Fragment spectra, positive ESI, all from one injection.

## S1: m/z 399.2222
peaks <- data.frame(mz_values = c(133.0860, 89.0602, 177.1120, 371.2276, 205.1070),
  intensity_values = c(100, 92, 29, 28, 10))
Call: Fragments with one fitting formula: 89.0602 C4H9O2+. Commonly read as 89.0602 (polyethylene glycol unit), though other structures fit. It comes off at 1 s.

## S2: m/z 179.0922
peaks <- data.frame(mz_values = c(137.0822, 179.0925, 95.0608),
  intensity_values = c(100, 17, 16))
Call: Fragments with one fitting formula: 137.0822 C6H9N4+, 95.0608 C5H7N2+. It comes off at 2 s.

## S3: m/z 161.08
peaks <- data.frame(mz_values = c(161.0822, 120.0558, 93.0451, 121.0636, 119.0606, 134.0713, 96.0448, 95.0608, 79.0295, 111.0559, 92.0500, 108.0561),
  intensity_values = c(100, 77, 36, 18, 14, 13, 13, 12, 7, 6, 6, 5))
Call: Fragments with one fitting formula: 96.0448 C5H6NO+, 95.0608 C5H7N2+, 93.0451 C5H5N2+, 92.0500 C6H6N+, 79.0295 C4H3N2+. It comes off at 3 s.

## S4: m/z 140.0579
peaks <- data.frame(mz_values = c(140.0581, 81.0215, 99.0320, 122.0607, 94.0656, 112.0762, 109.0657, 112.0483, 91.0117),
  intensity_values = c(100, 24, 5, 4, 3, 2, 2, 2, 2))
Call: Fragments with one fitting formula: 94.0656 C6H8N+. It comes off at 4 s.

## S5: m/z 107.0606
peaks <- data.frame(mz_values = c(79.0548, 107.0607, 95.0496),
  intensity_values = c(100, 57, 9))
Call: Fragments with one fitting formula: 79.0548 C6H7+. It comes off at 4 s.

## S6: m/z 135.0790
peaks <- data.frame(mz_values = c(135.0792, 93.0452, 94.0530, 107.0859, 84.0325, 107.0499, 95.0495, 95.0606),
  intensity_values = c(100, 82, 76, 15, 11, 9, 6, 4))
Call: Fragments with one fitting formula: 107.0859 C8H11+, 95.0606 C5H7N2+, 95.0495 C6H7O+, 93.0452 C5H5N2+. It comes off at 4 s.

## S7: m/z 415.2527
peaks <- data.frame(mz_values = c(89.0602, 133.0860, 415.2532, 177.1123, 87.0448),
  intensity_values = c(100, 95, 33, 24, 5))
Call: Fragments with one fitting formula: 89.0602 C4H9O2+, 87.0448 C4H7O2+. Commonly read as 89.0602 (polyethylene glycol unit), though other structures fit. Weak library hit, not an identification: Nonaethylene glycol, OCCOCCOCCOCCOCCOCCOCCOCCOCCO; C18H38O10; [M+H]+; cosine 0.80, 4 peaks. It comes off at 4 s.

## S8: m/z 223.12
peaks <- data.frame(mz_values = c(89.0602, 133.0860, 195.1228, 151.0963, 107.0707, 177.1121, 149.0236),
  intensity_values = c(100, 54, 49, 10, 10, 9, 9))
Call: Fragments with one fitting formula: 107.0707 C4H11O3+, 89.0602 C4H9O2+. Commonly read as 89.0602 (polyethylene glycol unit), though other structures fit. It comes off at 5 s.

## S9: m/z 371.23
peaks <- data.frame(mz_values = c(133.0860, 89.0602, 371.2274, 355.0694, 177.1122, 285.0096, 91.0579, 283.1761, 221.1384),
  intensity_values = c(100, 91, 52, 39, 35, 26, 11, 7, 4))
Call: Fragments with one fitting formula: 89.0602 C4H9O2+. Commonly read as 89.0602 (polyethylene glycol unit), though other structures fit. It comes off at 5 s.

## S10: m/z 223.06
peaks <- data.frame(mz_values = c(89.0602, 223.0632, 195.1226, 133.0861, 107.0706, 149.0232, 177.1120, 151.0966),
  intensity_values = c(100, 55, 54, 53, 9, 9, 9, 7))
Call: Fragments with one fitting formula: 89.0602 C4H9O2+. Commonly read as 89.0602 (polyethylene glycol unit), though other structures fit. It comes off at 5 s.

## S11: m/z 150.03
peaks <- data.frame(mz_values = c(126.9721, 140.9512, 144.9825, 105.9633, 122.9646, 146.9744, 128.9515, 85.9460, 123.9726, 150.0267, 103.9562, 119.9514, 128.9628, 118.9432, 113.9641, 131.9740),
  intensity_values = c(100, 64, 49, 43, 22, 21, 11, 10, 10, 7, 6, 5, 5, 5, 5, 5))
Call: Reads as inorganic or metal-containing ion. (p = 0.80). It comes off at 8 s.

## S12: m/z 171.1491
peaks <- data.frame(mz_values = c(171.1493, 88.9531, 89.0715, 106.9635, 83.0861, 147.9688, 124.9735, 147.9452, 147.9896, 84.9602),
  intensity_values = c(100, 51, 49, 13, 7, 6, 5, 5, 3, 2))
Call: Fragments with one fitting formula: 89.0715 C3H9N2O+, 83.0861 C6H11+. It comes off at 9 s.

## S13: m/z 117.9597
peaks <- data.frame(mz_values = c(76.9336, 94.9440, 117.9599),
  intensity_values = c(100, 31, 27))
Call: Reads as inorganic or metal-containing ion. (p = 0.80). It comes off at 9 s.

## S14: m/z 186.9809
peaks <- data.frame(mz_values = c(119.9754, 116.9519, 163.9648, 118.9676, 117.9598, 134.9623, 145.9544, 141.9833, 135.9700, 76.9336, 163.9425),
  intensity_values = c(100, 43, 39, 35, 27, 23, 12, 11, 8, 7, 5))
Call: Reads as inorganic or metal-containing ion. (p = 0.80). It comes off at 9 s.

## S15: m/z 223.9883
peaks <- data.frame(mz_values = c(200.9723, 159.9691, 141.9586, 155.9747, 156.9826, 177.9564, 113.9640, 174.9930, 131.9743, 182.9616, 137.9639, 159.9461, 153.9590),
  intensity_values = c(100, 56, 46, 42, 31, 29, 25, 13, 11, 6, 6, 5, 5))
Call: Reads as inorganic or metal-containing ion. (p = 0.80). It comes off at 9 s.

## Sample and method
Organism or sample type: Homo sapiens
Instrument: Q Exactive
Sample: material: feces; method: Q Exactive
Study: AMG SeedGrant
